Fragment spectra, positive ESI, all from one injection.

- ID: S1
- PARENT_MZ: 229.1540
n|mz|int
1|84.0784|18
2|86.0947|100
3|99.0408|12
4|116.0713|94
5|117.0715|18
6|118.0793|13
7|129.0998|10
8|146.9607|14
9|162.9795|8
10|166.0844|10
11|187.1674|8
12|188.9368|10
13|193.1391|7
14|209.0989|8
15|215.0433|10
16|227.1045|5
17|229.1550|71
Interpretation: Composition C11H21N2O3+; not identified further. A better scan would help confirm this. Elutes at 102 s.

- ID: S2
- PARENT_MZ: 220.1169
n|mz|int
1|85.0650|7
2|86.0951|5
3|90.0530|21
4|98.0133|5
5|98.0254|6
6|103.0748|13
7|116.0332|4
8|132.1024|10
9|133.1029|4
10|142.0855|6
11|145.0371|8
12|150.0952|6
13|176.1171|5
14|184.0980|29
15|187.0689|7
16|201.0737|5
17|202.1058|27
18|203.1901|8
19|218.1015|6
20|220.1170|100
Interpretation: Composition C9H18NO5+; not identified further. A better scan would help confirm this. Elutes at 51 s.

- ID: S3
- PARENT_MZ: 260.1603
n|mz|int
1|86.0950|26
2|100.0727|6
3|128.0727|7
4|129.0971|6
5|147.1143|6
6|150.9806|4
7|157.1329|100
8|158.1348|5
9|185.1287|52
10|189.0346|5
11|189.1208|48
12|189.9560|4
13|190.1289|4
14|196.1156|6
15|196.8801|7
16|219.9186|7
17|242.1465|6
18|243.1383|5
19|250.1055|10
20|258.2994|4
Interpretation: Likely formula C11H21N3O4 ([M+H]+, ion C11H22N3O4+). Class: Carboxylic acids and derivatives. A better scan would help confirm this. Confidence 0.91. Elutes at 44 s.
Peaks: 185.1287 = C9H17N2O2+ loss of C2H5NO2; 157.1329 = C8H17N2O+

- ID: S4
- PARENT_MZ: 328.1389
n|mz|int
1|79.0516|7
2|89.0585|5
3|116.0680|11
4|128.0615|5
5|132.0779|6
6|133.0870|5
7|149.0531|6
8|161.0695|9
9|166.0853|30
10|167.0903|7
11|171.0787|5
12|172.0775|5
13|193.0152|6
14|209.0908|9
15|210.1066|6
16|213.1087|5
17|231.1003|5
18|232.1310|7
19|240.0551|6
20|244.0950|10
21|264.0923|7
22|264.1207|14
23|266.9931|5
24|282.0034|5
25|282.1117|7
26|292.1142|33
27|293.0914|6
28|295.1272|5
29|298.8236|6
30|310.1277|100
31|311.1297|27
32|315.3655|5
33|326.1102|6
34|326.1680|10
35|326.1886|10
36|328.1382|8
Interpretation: Likely formula C15H21NO7 ([M+H]+, ion C15H22NO7+). Confidence 0.71. Elutes at 40 s.
Peaks: 328.1382 = precursor; 310.1277 = C15H20NO6+ loss of H2O; 244.0950 = C14H14NO3+ loss of CH8O4; 231.1003 = C14H15O3+ loss of CH7NO4; 166.0853 = C9H12NO2+; 89.0585 = C4H9O2+

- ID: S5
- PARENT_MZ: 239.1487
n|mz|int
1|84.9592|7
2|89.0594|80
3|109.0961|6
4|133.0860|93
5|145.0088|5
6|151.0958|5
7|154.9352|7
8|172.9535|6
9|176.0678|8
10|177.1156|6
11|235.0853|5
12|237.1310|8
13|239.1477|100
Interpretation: [M+H]+ of C10H22O6, probably pentaethylene glycol, OCCOCCOCCOCCOCCO. Class: Organooxygen compounds. Confidence 0.73. Elutes at 104 s.
Peaks: 239.1477 = precursor; 151.0958 = C6H15O4+ loss of C4H8O2; 133.0860 = C6H13O3+; 89.0594 = C4H9O2+
Possible structures for C10H22O6 [M+H]+ (probability): pentaethylene glycol, OCCOCCOCCOCCOCCO, p=73%; not listed, p=27%

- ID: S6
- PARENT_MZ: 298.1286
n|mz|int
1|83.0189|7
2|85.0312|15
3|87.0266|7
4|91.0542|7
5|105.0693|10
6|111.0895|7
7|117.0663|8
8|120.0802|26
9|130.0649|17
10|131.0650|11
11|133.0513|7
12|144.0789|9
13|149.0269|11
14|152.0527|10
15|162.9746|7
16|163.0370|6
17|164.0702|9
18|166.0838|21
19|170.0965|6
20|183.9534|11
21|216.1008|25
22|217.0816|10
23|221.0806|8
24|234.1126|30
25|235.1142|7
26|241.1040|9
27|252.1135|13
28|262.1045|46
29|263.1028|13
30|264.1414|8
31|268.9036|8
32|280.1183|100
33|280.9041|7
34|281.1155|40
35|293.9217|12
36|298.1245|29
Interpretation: Likely formula C14H19NO6 ([M+H]+, ion C14H20NO6+). Confidence 0.71. Elutes at 43 s.
Peaks: 298.1245 = precursor; 280.1183 = C14H18NO5+ loss of H2O; 234.1126 = C13H16NO3+ loss of CH2O2 + H2O; 221.0806 = C12H13O4+ loss of C2H7NO2; 216.1008 = C13H14NO2+ loss of CH6O4; 170.0965 = C12H12N+; 164.0702 = C9H10NO2+; 130.0649 = C9H8N+; 120.0802 = C8H10N+; 105.0693 = C8H9+; 91.0542 = C7H7+

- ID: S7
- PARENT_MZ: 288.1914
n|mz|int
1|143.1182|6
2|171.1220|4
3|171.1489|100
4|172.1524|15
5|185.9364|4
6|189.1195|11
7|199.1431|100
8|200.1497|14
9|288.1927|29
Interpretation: Tentative formulas, best first: C13H26N3O4+, score 0.82. Top candidate: [M+H]+ of C13H25N3O4. Under C13H26N3O4+: fragment formulas: 199.1431 C10H19N2O2+, 171.1489 C9H19N2O+, 143.1182 C7H15N2O+. Elutes at 45 s.

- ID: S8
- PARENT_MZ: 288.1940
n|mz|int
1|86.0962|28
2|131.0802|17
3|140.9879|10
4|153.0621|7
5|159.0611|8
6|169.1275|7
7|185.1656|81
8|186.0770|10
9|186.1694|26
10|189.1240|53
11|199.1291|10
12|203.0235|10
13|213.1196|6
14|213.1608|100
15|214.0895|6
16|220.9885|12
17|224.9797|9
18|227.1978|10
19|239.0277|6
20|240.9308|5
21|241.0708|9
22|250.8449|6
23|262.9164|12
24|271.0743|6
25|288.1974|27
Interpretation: Precursor loses C2H5NO2 to 213.1608. By mass alone: 86.0962 C5H12N+. Commonly read as 86.0962 (leucine or isoleucine immonium), though other structures fit. Elutes at 79 s.

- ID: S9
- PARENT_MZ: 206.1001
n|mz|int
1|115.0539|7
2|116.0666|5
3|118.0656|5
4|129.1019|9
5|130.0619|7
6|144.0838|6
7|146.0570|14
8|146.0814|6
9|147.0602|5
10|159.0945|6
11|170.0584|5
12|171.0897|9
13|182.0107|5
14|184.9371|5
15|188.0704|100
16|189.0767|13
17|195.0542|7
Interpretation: By mass alone: 115.0539 C9H7+. Elutes at 78 s.

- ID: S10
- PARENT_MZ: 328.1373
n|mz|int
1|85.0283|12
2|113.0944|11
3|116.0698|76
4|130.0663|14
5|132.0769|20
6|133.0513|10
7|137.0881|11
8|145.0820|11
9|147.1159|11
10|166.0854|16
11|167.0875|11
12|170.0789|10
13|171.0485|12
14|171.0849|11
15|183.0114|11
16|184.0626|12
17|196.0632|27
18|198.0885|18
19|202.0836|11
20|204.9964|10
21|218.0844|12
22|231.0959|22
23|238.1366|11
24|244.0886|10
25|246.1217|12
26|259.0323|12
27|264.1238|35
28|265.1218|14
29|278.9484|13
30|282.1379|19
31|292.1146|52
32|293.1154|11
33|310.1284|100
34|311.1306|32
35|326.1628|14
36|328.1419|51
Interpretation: Precursor loses 2 H2O to 292.1146, C6H10O5 to 166.0854. By mass alone: 147.1159 C11H15+, 116.0698 C5H10NO2+, 85.0283 C4H5O2+. Elutes at 43 s.

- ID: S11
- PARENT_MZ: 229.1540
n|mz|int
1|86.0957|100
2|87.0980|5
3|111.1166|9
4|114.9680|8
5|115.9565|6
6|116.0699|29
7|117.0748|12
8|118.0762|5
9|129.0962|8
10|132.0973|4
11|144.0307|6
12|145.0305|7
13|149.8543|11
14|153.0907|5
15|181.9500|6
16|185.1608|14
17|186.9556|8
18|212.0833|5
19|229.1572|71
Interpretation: By mass alone: 116.0699 C5H10NO2+, 111.1166 C8H15+, 86.0957 C5H12N+. Commonly read as 86.0957 (leucine or isoleucine immonium), though other structures fit. Tentative formulas, best first: C11H21N2O3+, score 0.14. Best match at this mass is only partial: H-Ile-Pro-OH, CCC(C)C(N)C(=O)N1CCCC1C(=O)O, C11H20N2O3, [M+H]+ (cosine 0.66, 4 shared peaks). Elutes at 99 s.

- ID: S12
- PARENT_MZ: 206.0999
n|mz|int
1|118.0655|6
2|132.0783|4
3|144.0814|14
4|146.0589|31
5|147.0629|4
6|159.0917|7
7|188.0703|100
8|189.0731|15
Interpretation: By mass alone: 144.0814 C10H10N+, 118.0655 C8H8N+. Elutes at 82 s.

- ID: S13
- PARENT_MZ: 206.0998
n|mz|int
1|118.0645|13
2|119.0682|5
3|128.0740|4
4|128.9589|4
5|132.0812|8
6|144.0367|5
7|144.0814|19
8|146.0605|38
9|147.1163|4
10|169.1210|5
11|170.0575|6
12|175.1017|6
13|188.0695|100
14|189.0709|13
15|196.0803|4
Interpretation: By mass alone: 144.0814 C10H10N+, 132.0812 C9H10N+, 118.0645 C8H8N+. Elutes at 80 s.

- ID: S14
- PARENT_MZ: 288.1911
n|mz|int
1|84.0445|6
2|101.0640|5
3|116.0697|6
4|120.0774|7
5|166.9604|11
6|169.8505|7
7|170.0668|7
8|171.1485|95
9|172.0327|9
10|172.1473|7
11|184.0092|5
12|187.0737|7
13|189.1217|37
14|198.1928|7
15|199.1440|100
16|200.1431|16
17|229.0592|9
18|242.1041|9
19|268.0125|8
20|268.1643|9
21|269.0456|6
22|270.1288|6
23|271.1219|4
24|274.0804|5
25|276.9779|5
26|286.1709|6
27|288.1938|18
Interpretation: By mass alone: 116.0697 C5H10NO2+, 84.0445 C4H6NO+. Tentative formulas, best first: C13H26N3O4+, score 0.17. Elutes at 42 s.

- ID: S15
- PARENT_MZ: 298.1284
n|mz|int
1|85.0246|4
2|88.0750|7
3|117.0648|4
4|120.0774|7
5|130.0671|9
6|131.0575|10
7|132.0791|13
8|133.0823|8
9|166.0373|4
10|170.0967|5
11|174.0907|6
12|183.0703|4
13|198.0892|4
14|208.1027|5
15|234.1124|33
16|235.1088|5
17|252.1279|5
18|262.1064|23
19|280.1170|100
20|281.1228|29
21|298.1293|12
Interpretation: Likely formula C14H19NO6 ([M+H]+, ion C14H20NO6+). Confidence 0.81. Elutes at 45 s.
Peaks: 298.1293 = precursor; 280.1170 = C14H18NO5+ loss of H2O; 262.1064 = C14H16NO4+ loss of 2 H2O; 234.1124 = C13H16NO3+ loss of CH2O2 + H2O; 174.0907 = C11H12NO+; 170.0967 = C12H12N+; 88.0750 = C4H10NO+

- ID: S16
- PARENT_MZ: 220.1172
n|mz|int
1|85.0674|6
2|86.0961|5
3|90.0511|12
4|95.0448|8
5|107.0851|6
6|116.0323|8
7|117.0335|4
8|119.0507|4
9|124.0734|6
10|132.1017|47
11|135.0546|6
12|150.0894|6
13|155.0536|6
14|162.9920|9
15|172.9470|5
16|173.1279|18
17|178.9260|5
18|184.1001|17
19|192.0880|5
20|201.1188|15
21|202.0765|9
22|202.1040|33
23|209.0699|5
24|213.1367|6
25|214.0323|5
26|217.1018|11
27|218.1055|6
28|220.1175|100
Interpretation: Best ion formula, uncertain: C9H18NO5+. Elutes at 49 s.

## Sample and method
Organism or sample type: Homo sapiens
Acquired on: maXis
Study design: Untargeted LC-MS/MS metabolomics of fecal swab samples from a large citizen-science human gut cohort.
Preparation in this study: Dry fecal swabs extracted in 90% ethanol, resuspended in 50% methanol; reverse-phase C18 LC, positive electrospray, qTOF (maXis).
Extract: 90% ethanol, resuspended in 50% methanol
Material: feces
Clinical group: healthy
Title: AmericanGut3K dataset
Keywords: Fecal
